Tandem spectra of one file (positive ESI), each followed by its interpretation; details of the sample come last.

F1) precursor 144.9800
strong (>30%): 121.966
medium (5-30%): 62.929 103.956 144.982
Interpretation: Likely inorganic or metal-containing ion. This scan alone may not settle the call. Eluted at 10.0 min.

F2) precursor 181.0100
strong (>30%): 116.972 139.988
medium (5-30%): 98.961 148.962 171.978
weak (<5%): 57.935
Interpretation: Likely inorganic or metal-containing ion. Eluted at 10.2 min.

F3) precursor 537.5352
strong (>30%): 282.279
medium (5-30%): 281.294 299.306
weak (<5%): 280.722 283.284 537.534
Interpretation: Likely N-[2-(hexadecanoylamino)ethyl]hexadecanamide, CCCCCCCCCCCCCCCC(=O)NCCNC(=O)CCCCCCCCCCCCCCC or a close isomer (C34H68N2O2, [M+H]+). Likely class: Fatty Acyls. Eluted at 10.2 min.
Peaks: 281.294: C18H37N2+ | 282.279: C18H36NO+ | 299.306: C18H39N2O+ | 537.534: C34H69N2O2+ (precursor)
Possible structures for C34H68N2O2 [M+H]+ (probability): N-[2-(hexadecanoylamino)ethyl]hexadecanamide, CCCCCCCCCCCCCCCC(=O)NCCNC(=O)CCCCCCCCCCCCCCC: 73% | 2-hexyl-N-[2-(2-hexyldecanoylamino)ethyl]decanamide, CCCCCCCCC(CCCCCC)C(=O)NCCNC(=O)C(CCCCCC)CCCCCCCC: 4% | other: 23%

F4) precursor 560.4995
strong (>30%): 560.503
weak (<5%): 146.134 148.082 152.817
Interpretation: Composition C34H67NNaO3+; not identified further. This ion alone may not settle the call. Eluted at 10.2 min.

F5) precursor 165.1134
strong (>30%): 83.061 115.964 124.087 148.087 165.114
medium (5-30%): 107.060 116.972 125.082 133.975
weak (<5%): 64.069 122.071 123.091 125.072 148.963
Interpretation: Tentative composition C8H13N4+. Eluted at 10.2 min.
Peaks: 83.061: C4H7N2+ (C4H6N2 lost) | 107.060: C6H7N2+ (C2H6N2 lost) | 123.091: C7H11N2+ (CH2N2 lost) | 124.087: C6H10N3+ (C2H3N lost) | 125.082: C5H9N4+ (C3H4 lost) | 148.087: C8H10N3+ (NH3 lost) | 165.114: C8H13N4+ (precursor)

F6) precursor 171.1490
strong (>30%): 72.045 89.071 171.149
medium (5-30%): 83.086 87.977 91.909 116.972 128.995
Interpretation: C9H19N2O+; most likely C9H18N2O as [M+H]+. No structure assigned. Eluted at 10.2 min.
Peaks: 72.045: C3H6NO+ (C6H13N lost) | 83.086: C6H11+ (C3H8N2O lost) | 89.071: C3H9N2O+ (C6H10 lost) | 171.149: C9H19N2O+ (precursor)
Possible structures for C9H18N2O [M+H]+ (probability): 3-Cyclohexyl-1,1-dimethylurea, CN(C)C(=O)NC1CCCCC1: 19% | other: 81%

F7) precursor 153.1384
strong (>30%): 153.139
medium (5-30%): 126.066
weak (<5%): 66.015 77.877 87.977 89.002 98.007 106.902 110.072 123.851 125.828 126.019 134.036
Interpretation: Composition C9H17N2+; not identified further. This ion alone may not settle the call. Eluted at 10.3 min.

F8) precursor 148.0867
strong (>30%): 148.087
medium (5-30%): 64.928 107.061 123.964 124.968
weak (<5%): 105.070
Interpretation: Tentative composition C8H10N3+. Eluted at 10.3 min.

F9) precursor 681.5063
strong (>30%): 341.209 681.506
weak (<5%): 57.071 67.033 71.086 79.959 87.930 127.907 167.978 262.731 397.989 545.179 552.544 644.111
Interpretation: Tentative composition C41H70NaO6+. Eluted at 10.3 min.
Peaks: 57.071: C4H9+ | 71.086: C5H11+ | 341.209: C20H30NaO3+ | 681.506: C41H70NaO6+ (precursor)

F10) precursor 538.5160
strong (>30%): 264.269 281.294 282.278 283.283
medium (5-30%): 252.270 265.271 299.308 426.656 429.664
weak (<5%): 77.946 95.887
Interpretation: A weak lead: Cer 34:1;O2, C34H67NO3, [M+H]+. Eluted at 10.3 min.
Peaks: 264.269: C18H34N+ | 282.278: C18H36NO+

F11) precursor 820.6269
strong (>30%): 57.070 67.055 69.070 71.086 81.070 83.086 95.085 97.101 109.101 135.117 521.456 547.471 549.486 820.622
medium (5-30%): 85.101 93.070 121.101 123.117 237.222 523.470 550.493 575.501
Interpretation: Tentative composition C46H87NNaO9+. This ion alone may not settle the call. Eluted at 10.4 min.
Peaks: 57.070: C4H9+ | 67.055: C5H7+ | 69.070: C5H9+ | 71.086: C5H11+ | 81.070: C6H9+ | 83.086: C6H11+ | 85.101: C6H13+ | 93.070: C7H9+ | 95.085: C7H11+ | 97.101: C7H13+ | 109.101: C8H13+ | 121.101: C9H13+ | 123.117: C9H15+ | 135.117: C10H15+ | 237.222: C16H29O+ | 575.501: C35H68NaO4+ | 820.622: C46H87NNaO9+ (precursor)

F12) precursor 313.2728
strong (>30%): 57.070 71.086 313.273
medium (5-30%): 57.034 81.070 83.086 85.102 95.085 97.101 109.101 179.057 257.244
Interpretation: Probably MG 16:0, C19H38O4, as [M+H-H2O]+. Eluted at 10.4 min.
Peaks: 57.034: C3H5O+ | 57.070: C4H9+ | 71.086: C5H11+ | 81.070: C6H9+ | 83.086: C6H11+ | 85.102: C6H13+ | 95.085: C7H11+ | 97.101: C7H13+ | 109.101: C8H13+ | 313.273: C19H37O3+ (precursor)

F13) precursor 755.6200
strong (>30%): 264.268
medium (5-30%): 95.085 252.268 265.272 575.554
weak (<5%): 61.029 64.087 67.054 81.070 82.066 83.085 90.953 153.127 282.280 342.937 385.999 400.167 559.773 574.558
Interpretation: A weak lead: HexCer 38:2;O2, C44H83NO8, [M+H]+. The selected precursor is its M+1 isotope peak. Eluted at 10.4 min.

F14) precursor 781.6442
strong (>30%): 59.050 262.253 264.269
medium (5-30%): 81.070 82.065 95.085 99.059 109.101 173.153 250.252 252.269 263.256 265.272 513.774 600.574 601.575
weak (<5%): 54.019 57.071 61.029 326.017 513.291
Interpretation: Fragments with one fitting formula: 109.101 C8H13+, 95.085 C7H11+, 82.065 C5H8N+, 81.070 C6H9+, 59.050 C3H7O+. Eluted at 10.5 min.

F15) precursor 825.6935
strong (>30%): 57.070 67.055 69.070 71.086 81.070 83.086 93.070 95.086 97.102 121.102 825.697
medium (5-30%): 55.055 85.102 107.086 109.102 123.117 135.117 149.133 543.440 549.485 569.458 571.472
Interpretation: Tentative composition C51H94NaO6+. Eluted at 10.5 min.
Peaks: 55.055: C4H7+ | 57.070: C4H9+ | 67.055: C5H7+ | 69.070: C5H9+ | 71.086: C5H11+ | 81.070: C6H9+ | 83.086: C6H11+ | 85.102: C6H13+ | 93.070: C7H9+ | 95.086: C7H11+ | 97.102: C7H13+ | 107.086: C8H11+ | 109.102: C8H13+ | 121.102: C9H13+ | 123.117: C9H15+ | 135.117: C10H15+ | 149.133: C11H17+ | 549.485: C33H66NaO4+ | 825.697: C51H94NaO6+ (precursor)

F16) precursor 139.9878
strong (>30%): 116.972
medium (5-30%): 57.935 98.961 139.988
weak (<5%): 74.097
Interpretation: Likely inorganic or metal-containing ion. Eluted at 10.5 min.

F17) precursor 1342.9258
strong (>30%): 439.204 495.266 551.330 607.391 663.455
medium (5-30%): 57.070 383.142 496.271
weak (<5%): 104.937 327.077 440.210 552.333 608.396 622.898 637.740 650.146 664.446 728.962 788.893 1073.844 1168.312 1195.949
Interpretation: Likely Tris(2,4-di-tert-butylphenyl)phosphate, CC(C)(C)c1ccc(OP(=O)(Oc2ccc(C(C)(C)C)cc2C(C)(C)C)Oc2ccc(C(C)(C)C)cc2C(C)(C)C)c(C(C)(C)C)c1 (C42H63O4P, [2M+NH4]+). Likely class: Organic phosphoric acids and derivatives. This ion alone may not settle the call. Eluted at 10.5 min.
Peaks: 57.070: C4H9+ | 439.204: C26H32O4P+ | 495.266: C30H40O4P+

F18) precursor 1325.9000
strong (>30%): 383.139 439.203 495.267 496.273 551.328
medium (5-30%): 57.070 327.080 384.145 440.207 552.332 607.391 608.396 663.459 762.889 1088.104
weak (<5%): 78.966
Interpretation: Likely Tris(2,4-di-tert-butylphenyl)phosphate, CC(C)(C)c1ccc(OP(=O)(Oc2ccc(C(C)(C)C)cc2C(C)(C)C)Oc2ccc(C(C)(C)C)cc2C(C)(C)C)c(C(C)(C)C)c1 (C42H63O4P, [2M+H]+). Likely class: Organic phosphoric acids and derivatives. This ion alone may not settle the call. Eluted at 10.5 min.
Peaks: 57.070: C4H9+ | 383.139: C15H29O7P2+ | 439.203: C26H32O4P+

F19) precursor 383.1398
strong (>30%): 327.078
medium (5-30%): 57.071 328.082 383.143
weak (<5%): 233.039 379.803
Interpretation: [M+H]+ of C22H23O4P; a weak lead is (2-tert-butylphenyl) diphenyl phosphate, CC(C)(C)c1ccccc1OP(=O)(Oc1ccccc1)Oc1ccccc1 or something close to it. Eluted at 10.5 min.
Peaks: 57.071: C4H9+ | 327.078: C18H16O4P+ (C4H8 lost) | 383.143: C22H24O4P+ (precursor)
Possible structures for C22H23O4P [M+H]+ (probability): (2-tert-butylphenyl) diphenyl phosphate, CC(C)(C)c1ccccc1OP(=O)(Oc1ccccc1)Oc1ccccc1: 31% | (4-tert-butylphenyl) diphenyl phosphate, CC(C)(C)c1ccc(OP(=O)(Oc2ccccc2)Oc2ccccc2)cc1: 22% | other: 47%

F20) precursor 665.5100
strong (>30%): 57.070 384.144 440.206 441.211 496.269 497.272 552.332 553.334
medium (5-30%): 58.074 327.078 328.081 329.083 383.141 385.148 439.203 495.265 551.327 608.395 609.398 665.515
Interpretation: Tentative composition C41H70NaO5+. This scan alone may not settle the call. Some main peaks are unassigned, so the spectrum may be mixed. Eluted at 10.5 min.

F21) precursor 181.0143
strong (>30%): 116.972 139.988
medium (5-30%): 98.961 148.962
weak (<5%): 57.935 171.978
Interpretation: Likely inorganic or metal-containing ion. Eluted at 10.7 min.

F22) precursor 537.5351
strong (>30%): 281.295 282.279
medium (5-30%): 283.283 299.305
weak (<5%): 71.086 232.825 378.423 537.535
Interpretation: [M+H]+ of C34H68N2O2; a weak lead is N-[2-(hexadecanoylamino)ethyl]hexadecanamide, CCCCCCCCCCCCCCCC(=O)NCCNC(=O)CCCCCCCCCCCCCCC or something close to it. Likely class: Fatty Acyls. Eluted at 10.7 min.
Peaks: 281.295: C18H37N2+ | 282.279: C18H36NO+ | 299.305: C18H39N2O+ | 537.535: C34H69N2O2+ (precursor)
Possible structures for C34H68N2O2 [M+H]+ (probability): N-[2-(hexadecanoylamino)ethyl]hexadecanamide, CCCCCCCCCCCCCCCC(=O)NCCNC(=O)CCCCCCCCCCCCCCC: 68% | other: 32%

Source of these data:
Source: Mus musculus
MS platform: Q Exactive
Preparation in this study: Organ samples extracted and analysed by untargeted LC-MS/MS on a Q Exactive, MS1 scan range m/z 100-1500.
Sample metadata: sex: female; material: brain
Study: ABX 3D Mouse Plates 22-28
